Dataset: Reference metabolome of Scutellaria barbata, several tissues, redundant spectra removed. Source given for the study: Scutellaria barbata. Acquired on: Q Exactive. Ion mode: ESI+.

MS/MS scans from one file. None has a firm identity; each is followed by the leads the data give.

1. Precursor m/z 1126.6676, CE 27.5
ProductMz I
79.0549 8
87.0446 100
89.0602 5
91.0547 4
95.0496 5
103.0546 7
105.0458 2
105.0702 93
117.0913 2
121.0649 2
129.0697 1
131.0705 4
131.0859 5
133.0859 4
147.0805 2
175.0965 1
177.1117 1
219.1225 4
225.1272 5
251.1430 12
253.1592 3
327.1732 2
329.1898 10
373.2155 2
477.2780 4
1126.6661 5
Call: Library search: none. Formula: undetermined. Small ions: 131.0859 C10H11+, 105.0702 C8H9+, 103.0546 C8H7+, 95.0496 C6H7O+, 89.0602 C4H9O2+, 87.0446 C4H7O2+, 79.0549 C6H7+.

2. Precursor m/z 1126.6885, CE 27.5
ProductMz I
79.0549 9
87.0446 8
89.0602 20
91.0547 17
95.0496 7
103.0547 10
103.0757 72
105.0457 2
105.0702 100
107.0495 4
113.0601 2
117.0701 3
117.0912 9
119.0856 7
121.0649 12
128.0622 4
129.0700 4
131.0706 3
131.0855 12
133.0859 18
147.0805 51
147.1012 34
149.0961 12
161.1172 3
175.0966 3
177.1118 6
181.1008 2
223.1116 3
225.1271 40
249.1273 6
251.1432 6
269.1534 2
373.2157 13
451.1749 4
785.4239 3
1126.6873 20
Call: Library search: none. Formula: undetermined. Small ions: 149.0961 C10H13O+, 133.0859 C6H13O3+, 131.0855 C10H11+, 121.0649 C8H9O+, 119.0856 C9H11+, 117.0912 C6H13O2+, 105.0702 C8H9+, 103.0757 C5H11O2+, 103.0547 C8H7+, 95.0496 C6H7O+, 91.0547 C7H7+, 89.0602 C4H9O2+, 87.0446 C4H7O2+, 79.0549 C6H7+.

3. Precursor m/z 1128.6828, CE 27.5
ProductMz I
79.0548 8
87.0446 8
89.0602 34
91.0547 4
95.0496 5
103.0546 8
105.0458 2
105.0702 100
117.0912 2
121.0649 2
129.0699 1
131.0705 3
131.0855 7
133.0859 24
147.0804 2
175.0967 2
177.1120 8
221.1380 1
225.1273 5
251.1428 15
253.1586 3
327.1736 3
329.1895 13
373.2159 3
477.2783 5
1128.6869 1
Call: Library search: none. Formula: undetermined. Small ions: 133.0859 C6H13O3+, 131.0855 C10H11+, 105.0702 C8H9+, 103.0546 C8H7+, 95.0496 C6H7O+, 89.0602 C4H9O2+, 87.0446 C4H7O2+, 79.0548 C6H7+.

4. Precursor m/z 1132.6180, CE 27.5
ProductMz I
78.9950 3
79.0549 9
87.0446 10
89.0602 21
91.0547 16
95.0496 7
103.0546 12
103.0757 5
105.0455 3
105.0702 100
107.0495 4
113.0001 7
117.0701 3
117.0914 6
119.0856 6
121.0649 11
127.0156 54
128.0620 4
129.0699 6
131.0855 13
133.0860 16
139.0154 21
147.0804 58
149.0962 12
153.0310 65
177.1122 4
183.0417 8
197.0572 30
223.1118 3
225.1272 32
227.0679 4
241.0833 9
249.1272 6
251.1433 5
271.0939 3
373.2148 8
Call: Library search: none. Formula: undetermined. Small ions: 149.0962 C10H13O+, 133.0860 C6H13O3+, 131.0855 C10H11+, 129.0699 C10H9+, 121.0649 C8H9O+, 119.0856 C9H11+, 117.0914 C6H13O2+, 105.0702 C8H9+, 103.0546 C8H7+, 95.0496 C6H7O+, 91.0547 C7H7+, 89.0602 C4H9O2+, 87.0446 C4H7O2+, 79.0549 C6H7+.

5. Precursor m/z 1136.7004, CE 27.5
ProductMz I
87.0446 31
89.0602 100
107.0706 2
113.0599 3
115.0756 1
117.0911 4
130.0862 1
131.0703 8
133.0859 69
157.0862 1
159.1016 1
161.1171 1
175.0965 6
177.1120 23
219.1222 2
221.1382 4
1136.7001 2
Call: Tentatively OCCOCCOCCOCCOCCOCCOCCOCCOCCOCCOCCOCCOCCOCCOCCOCCOCCOCCOCCOCCOCCOCCOCCOCCOCCO (C50H102O26, [M+NH4]+). (p = 0.67).
Structure candidates for C50H102O26 [M+NH4]+, most likely first: OCCOCCOCCOCCOCCOCCOCCOCCOCCOCCOCCOCCOCCOCCOCCOCCOCCOCCOCCOCCOCCOCCOCCOCCOCCO (67%); other (33%)
Peaks: 1136.7001: C50H106NO26+ (precursor); 221.1382: C10H21O5+; 177.1120: C8H17O4+; 175.0965: C8H15O4+; 133.0859: C6H13O3+; 131.0703: C6H11O3+; 89.0602: C4H9O2+; 87.0446: C4H7O2+

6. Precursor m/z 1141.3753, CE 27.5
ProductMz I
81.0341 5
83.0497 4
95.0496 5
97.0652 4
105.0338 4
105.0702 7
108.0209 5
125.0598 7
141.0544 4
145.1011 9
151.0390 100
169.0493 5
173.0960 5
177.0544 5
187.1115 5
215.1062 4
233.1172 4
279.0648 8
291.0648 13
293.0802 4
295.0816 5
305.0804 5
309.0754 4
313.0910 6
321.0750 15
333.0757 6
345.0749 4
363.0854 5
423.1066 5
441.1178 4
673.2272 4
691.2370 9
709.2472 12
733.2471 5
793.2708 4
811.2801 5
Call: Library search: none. Formula: undetermined. Small ions: 145.1011 C11H13+, 125.0598 C7H9O2+, 105.0702 C8H9+, 81.0341 C5H5O+.

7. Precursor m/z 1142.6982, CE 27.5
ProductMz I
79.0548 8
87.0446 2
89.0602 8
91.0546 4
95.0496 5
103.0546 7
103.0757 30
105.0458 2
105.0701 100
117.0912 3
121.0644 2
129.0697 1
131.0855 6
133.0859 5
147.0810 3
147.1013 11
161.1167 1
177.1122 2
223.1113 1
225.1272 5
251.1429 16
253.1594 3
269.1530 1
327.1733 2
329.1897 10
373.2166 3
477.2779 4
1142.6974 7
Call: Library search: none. Formula: undetermined. Small ions: 147.1013 C7H15O3+, 133.0859 C6H13O3+, 131.0855 C10H11+, 105.0701 C8H9+, 103.0757 C5H11O2+, 103.0546 C8H7+, 95.0496 C6H7O+, 89.0602 C4H9O2+, 79.0548 C6H7+.

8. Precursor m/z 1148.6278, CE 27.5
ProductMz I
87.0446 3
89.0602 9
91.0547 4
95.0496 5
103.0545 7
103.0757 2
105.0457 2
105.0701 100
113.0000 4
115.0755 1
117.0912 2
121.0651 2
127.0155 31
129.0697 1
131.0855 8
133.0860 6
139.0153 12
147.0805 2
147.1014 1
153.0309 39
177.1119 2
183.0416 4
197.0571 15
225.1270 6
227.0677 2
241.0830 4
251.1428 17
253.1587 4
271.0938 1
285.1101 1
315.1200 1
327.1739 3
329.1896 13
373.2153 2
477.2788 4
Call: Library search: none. Formula: undetermined. Small ions: 133.0860 C6H13O3+, 131.0855 C10H11+, 105.0701 C8H9+, 103.0545 C8H7+, 89.0602 C4H9O2+.

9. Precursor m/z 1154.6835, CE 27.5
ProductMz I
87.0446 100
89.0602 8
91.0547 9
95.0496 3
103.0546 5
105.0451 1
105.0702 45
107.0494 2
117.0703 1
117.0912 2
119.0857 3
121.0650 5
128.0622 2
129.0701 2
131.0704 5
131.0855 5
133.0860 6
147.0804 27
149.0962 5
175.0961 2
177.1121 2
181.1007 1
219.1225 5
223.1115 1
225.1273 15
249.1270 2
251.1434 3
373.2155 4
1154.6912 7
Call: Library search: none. Formula: undetermined. Small ions: 133.0860 C6H13O3+, 131.0855 C10H11+, 121.0650 C8H9O+, 105.0702 C8H9+, 103.0546 C8H7+, 91.0547 C7H7+, 89.0602 C4H9O2+, 87.0446 C4H7O2+.

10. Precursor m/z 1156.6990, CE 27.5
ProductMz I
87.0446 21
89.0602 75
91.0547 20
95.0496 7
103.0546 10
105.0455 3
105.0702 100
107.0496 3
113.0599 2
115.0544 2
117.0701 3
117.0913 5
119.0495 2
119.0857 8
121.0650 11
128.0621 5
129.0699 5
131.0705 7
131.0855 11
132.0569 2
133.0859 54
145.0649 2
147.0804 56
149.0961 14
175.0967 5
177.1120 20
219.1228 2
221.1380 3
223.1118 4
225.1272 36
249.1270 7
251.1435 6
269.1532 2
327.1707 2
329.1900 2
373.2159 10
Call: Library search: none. Formula: undetermined. Small ions: 149.0961 C10H13O+, 133.0859 C6H13O3+, 131.0855 C10H11+, 131.0705 C6H11O3+, 121.0650 C8H9O+, 119.0857 C9H11+, 117.0913 C6H13O2+, 105.0702 C8H9+, 103.0546 C8H7+, 95.0496 C6H7O+, 91.0547 C7H7+, 89.0602 C4H9O2+, 87.0446 C4H7O2+.

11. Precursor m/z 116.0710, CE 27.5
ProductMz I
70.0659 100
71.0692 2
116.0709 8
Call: Best structure, with high confidence: Proline, O=C(O)C1CCCN1 (C5H9NO2, [M+H]+). Likely class: Carboxylic acids and derivatives. (p = 0.92).
Structure candidates for C5H9NO2 [M+H]+, most likely first: Proline, O=C(O)C1CCCN1 (92%); other (8%)
Peaks: 116.0709: C5H10NO2+ (precursor); 70.0659: C4H8N+ pyrrolinium (proline/pyrrolidine immonium)

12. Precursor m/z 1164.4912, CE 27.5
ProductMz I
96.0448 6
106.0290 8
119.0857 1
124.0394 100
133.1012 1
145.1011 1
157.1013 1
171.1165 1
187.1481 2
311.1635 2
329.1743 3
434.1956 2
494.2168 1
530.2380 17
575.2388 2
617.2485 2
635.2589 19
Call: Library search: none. Formula: undetermined. Small ions: 124.0394 C6H6NO2+, 96.0448 C5H6NO+.

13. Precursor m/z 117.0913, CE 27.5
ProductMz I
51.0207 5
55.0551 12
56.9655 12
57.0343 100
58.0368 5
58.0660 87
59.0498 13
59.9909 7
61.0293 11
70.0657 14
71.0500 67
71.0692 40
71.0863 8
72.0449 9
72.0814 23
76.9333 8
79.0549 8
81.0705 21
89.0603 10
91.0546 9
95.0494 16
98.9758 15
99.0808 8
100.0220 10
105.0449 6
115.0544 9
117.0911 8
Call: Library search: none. Formula: undetermined. Mass differences fit C2H4 to 89.0603, 2 H2O to 81.0705, C2H6O to 71.0500, C4H8 to 61.0293. Small ions: 99.0808 C6H11O+, 89.0603 C4H9O2+, 72.0814 C4H10N+, 72.0449 C3H6NO+, 70.0657 C4H8N+.

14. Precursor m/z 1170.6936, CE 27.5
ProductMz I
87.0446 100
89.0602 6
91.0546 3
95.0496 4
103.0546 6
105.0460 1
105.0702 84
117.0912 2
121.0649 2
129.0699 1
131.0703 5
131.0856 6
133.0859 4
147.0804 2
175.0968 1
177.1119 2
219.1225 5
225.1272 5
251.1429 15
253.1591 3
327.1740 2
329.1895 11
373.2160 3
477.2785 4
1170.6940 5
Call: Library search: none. Formula: undetermined. Small ions: 131.0856 C10H11+, 105.0702 C8H9+, 103.0546 C8H7+, 89.0602 C4H9O2+, 87.0446 C4H7O2+.

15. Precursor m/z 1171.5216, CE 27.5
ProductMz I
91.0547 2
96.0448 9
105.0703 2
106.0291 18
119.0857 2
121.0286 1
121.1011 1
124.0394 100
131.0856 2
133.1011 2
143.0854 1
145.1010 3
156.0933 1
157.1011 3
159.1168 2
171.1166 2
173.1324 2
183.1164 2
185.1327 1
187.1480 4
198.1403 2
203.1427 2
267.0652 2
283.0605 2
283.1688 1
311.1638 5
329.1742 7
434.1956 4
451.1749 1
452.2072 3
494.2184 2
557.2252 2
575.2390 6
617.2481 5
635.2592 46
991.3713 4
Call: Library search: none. Formula: undetermined. Small ions: 124.0394 C6H6NO2+, 96.0448 C5H6NO+.

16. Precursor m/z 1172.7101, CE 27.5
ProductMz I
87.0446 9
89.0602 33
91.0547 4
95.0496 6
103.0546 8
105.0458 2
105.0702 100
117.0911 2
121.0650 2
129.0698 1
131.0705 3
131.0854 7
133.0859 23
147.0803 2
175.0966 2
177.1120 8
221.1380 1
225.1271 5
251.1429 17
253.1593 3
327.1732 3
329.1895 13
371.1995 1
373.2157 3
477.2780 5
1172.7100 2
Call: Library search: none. Formula: undetermined. Small ions: 133.0859 C6H13O3+, 131.0854 C10H11+, 105.0702 C8H9+, 103.0546 C8H7+, 95.0496 C6H7O+, 89.0602 C4H9O2+, 87.0446 C4H7O2+.
